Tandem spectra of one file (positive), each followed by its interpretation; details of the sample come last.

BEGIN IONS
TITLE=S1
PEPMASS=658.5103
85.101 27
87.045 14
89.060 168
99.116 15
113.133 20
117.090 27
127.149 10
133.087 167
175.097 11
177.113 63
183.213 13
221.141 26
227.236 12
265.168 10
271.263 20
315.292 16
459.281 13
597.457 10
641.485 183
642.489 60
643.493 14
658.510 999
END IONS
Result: Tentatively C13-Alcohol-10-ethoxylate, CCCCCCCCCCCCCOCCOCCOCCOCCOCCOCCOCCOCCOCCOCCO or a related isomer (C33H68O11, [M+NH4]+). (p = 0.52). It comes off at 417 s.
Chance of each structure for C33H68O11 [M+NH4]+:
  C13-Alcohol-10-ethoxylate, CCCCCCCCCCCCCOCCOCCOCCOCCOCCOCCOCCOCCOCCOCCO 0.40
  CC(C)CCCCCCCCCCOCCOCCOCCOCCOCCOCCOCCOCCOCCOCCO 0.07
  none of these 0.53
Annotated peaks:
  m/z 85.101 C6H13+
  m/z 87.045 C4H7O2+
  m/z 89.060 C4H9O2+
  m/z 113.133 C8H17+
  m/z 127.149 C9H19+
  m/z 133.087 C6H13O3+
  m/z 175.097 C8H15O4+
  m/z 177.113 C8H17O4+
  m/z 221.141 C13H19NO2+•
  m/z 227.236 C15H31O+
  m/z 271.263 C17H35O2+
  m/z 459.281 C20H43O11+
  m/z 597.457 C31H65O10+ loss of C2H7NO
  m/z 641.485 C33H69O11+ loss of NH3
  m/z 658.510 C33H72NO11+ (precursor)

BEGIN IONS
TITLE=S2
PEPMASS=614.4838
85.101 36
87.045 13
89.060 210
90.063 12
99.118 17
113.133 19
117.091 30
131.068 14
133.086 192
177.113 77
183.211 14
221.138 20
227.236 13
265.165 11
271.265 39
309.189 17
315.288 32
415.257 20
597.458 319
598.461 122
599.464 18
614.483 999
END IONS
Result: Tentatively CCCCCCCCCCCCCOCCOCCOCCOCCOCCOCCOCCOCCOCCO or a related isomer (C31H64O10, [M+NH4]+). Likely class: Organooxygen compounds. (p = 0.51). It comes off at 417 s.
Chance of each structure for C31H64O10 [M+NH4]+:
  CCCCCCCCCCCCCOCCOCCOCCOCCOCCOCCOCCOCCOCCO 0.37
  CC(C)CCCCCCCCCCOCCOCCOCCOCCOCCOCCOCCOCCOCCO 0.06
  CCCCCCCCCCC(C)COCCOCCOCCOCCOCCOCCOCCOCCOCCO 0.04
  none of these 0.53
Annotated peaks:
  m/z 85.101 C6H13+
  m/z 89.060 C4H9O2+
  m/z 99.118 C7H15+
  m/z 113.133 C8H17+
  m/z 117.091 C6H13O2+
  m/z 133.086 C6H13O3+
  m/z 177.113 C8H17O4+
  m/z 183.211 C13H27+
  m/z 221.138 C10H21O5+
  m/z 597.458 C31H65O10+ loss of NH3
  m/z 614.483 C31H68NO10+ (precursor)

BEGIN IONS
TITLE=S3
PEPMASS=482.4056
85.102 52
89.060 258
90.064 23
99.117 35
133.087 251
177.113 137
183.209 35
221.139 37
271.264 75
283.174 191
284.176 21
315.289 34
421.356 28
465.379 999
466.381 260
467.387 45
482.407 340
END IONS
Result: Ion formula probably C25H56NO7+. This ion alone may not settle the call. (p = 0.70). It comes off at 420 s.
Annotated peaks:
  m/z 85.102 C6H13+
  m/z 283.174 C12H27O7+
  m/z 465.379 C25H53O7+ loss of NH3
  m/z 482.407 C25H56NO7+ (precursor)

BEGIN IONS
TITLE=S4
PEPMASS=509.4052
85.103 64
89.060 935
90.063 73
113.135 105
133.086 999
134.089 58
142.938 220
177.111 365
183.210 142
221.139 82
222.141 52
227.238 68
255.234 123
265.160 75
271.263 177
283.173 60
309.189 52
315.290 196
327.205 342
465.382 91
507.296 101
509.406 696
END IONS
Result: Likely formula C27H56O8 ([M+H]+, ion C27H57O8+). (p = 0.87). It comes off at 421 s.
Chance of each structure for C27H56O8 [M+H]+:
  CCCCCCCCCCCCCOCCOCCOCCOCCOCCOCCOCCO 0.27
  CC(C)CCCCCCCCCCOCCOCCOCCOCCOCCOCCOCCO 0.11
  none of these 0.62
Annotated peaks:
  m/z 183.210 C13H27+
  m/z 227.238 C15H31O+
  m/z 271.263 C17H35O2+
  m/z 315.290 C19H39O3+
  m/z 465.382 C25H53O7+ loss of C2H4O
  m/z 509.406 C27H57O8+ (precursor)

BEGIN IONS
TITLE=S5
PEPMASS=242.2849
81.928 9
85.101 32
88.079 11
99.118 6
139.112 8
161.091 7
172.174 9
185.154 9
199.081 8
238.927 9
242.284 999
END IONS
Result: Composition C16H36N+; not identified further. It comes off at 421 s.

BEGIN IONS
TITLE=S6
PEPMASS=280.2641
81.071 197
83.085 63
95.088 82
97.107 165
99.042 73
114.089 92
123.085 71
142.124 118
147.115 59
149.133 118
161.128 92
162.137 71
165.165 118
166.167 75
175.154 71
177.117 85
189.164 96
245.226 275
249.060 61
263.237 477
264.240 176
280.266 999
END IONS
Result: Low-mass fragments fit 149.133 C11H17+. Formula: undetermined. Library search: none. It comes off at 421 s.

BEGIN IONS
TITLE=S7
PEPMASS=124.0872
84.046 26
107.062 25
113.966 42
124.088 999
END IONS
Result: Likely formula C6H9N3 ([M+H]+, ion C6H10N3+). It comes off at 421 s.

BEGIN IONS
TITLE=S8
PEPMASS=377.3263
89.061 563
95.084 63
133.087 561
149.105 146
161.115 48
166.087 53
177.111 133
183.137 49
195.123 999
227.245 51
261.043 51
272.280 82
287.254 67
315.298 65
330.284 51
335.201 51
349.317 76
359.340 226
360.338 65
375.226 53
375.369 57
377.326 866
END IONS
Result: Likely formula C21H44O5 ([M+H]+, ion C21H45O5+). (p = 0.81). It comes off at 422 s.
Chance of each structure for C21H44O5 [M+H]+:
  2-[2-[2-(2-tridecoxyethoxy)ethoxy]ethoxy]ethanol, CCCCCCCCCCCCCOCCOCCOCCOCCO 0.38
  2-[2-[2-[2-(11-methyldodecoxy)ethoxy]ethoxy]ethoxy]ethanol, CC(C)CCCCCCCCCCOCCOCCOCCOCCO 0.05
  2-[2-[2-(2-tridecan-5-yloxyethoxy)ethoxy]ethoxy]ethanol, CCCCCCCCC(CCCC)OCCOCCOCCOCCO 0.04
  2-[2-[2-(2-tridecan-6-yloxyethoxy)ethoxy]ethoxy]ethanol, CCCCCCCC(CCCCC)OCCOCCOCCOCCO 0.03
  none of these 0.50
Annotated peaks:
  m/z 195.123 C8H19O5+
  m/z 377.326 C21H45O5+ (precursor)

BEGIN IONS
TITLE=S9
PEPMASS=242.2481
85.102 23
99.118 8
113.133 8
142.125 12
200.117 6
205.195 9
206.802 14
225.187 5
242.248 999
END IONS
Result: Ion formula probably C15H32NO+. It comes off at 422 s.

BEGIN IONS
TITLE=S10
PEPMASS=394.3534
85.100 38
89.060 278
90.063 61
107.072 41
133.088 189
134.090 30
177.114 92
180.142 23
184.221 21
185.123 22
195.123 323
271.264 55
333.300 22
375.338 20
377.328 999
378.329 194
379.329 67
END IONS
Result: Ion formula probably C21H48NO5+. This scan alone may not settle the call. (p = 0.81). It comes off at 423 s.
Annotated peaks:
  m/z 195.123 C8H19O5+
  m/z 377.328 C21H45O5+ loss of NH3

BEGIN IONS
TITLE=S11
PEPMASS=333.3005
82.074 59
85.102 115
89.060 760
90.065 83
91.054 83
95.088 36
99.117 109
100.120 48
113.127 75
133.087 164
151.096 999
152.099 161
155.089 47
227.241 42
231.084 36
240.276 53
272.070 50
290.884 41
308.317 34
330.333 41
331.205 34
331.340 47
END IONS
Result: Likely formula C19H40O4 ([M+H]+, ion C19H41O4+). This scan alone may not settle the call. (p = 0.89). It comes off at 424 s.
Chance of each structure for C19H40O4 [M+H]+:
  2-[2-(2-tridecoxyethoxy)ethoxy]ethanol, CCCCCCCCCCCCCOCCOCCOCCO 0.31
  2-[2-[2-(2-pentyloctoxy)ethoxy]ethoxy]ethanol, CCCCCCC(CCCCC)COCCOCCOCCO 0.04
  2-[2-(2-tridecan-5-yloxyethoxy)ethoxy]ethanol, CCCCCCCCC(CCCC)OCCOCCOCCO 0.03
  1-[2-[2-(2-hexoxyethoxy)ethoxy]ethoxy]heptane, CCCCCCCOCCOCCOCCOCCCCCC 0.03
  2-[2-(2-tridecan-6-yloxyethoxy)ethoxy]ethanol, CCCCCCCC(CCCCC)OCCOCCOCCO 0.03
  none of these 0.56
Annotated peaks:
  m/z 85.102 C6H13+
  m/z 91.054 C7H7+
  m/z 99.117 C7H15+
  m/z 151.096 C6H15O4+

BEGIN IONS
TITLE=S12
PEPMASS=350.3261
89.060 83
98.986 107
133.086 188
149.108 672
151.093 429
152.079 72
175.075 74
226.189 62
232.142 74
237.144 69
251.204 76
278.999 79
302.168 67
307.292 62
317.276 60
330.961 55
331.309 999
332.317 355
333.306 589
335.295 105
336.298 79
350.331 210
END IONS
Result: Ion formula probably C19H44NO4+. This scan alone may not settle the call. It comes off at 425 s.

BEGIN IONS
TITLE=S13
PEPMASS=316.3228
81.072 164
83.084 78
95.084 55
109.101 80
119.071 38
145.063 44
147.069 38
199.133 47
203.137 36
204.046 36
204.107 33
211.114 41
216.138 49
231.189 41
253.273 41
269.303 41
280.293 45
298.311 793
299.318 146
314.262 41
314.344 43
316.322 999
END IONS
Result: Likely formula C19H41NO2 ([M+H]+, ion C19H42NO2+). This scan alone may not settle the call. (p = 0.72). It comes off at 426 s.
Annotated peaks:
  m/z 109.101 C8H13+
  m/z 298.311 C19H40NO+ loss of H2O
  m/z 316.322 C19H42NO2+ (precursor)

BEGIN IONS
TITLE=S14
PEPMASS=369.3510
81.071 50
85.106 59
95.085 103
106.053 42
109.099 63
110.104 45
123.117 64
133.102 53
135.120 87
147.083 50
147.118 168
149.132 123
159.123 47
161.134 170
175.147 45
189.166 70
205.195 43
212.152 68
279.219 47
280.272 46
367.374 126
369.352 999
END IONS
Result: Ion formula probably C27H45+. It comes off at 428 s.

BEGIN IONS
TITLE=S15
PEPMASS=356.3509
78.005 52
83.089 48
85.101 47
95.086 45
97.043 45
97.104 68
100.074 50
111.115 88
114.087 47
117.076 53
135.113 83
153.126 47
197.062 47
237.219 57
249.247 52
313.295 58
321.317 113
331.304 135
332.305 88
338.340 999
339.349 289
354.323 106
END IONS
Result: Composition C22H46NO2+; not identified further. This scan alone may not settle the call. It comes off at 429 s.

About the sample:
Organism or sample type: Homo sapiens
Acquired on: maXis
Preparation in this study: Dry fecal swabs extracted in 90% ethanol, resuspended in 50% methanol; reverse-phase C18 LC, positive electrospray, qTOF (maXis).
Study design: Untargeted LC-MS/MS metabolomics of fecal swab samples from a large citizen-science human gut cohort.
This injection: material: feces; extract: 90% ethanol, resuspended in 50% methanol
Data set: AmericanGut3K dataset
Tags: Fecal
MassIVE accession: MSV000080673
